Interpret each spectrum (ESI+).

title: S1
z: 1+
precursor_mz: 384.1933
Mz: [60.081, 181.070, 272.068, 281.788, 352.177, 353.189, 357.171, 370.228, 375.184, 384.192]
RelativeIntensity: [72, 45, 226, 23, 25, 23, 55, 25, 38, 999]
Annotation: [M+Na]+ of C24H27NO2; best candidate, uncertain: Octocrylene, CCCCC(CC)COC(=O)C(C#N)=C(c1ccccc1)c1ccccc1. Likely class: Benzene and substituted derivatives. (p = 0.67). Observed at 15.6 min.
Candidates for C24H27NO2 [M+Na]+, with the chance of each: 0.67 Octocrylene, CCCCC(CC)COC(=O)C(C#N)=C(c1ccccc1)c1ccccc1 | 0.06 octan-2-yl 2-cyano-3,3-diphenylprop-2-enoate, CCCCCCC(C)OC(=O)C(C#N)=C(c1ccccc1)c1ccccc1 | 0.27 something else
Peak formulas, by exact mass: 384.192 precursor | 272.068 C16H11NNaO2+ (C8H16 lost) | 60.081 C3H10N+

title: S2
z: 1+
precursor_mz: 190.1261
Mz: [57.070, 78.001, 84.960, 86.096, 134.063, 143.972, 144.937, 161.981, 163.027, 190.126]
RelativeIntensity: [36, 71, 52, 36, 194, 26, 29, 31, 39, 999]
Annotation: Ion formula probably C9H20NOS+. (p = 0.82). Observed at 15.6 min.
Peak formulas, by exact mass: 190.126 precursor | 134.063 C5H12NOS+ (C4H8 lost) | 86.096 C5H12N+ (C4H8OS lost) | 78.001 CH4NOS+ (C8H16 lost) | 57.070 C4H9+ (C5H11NOS lost)

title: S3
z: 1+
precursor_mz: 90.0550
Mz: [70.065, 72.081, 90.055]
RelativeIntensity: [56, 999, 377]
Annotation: Ion formula C3H8NO2+; adduct and structure open. Observed at 15.7 min.

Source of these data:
Organism listed for the study: Mus musculus
Acquired on: Q Exactive HF
Project: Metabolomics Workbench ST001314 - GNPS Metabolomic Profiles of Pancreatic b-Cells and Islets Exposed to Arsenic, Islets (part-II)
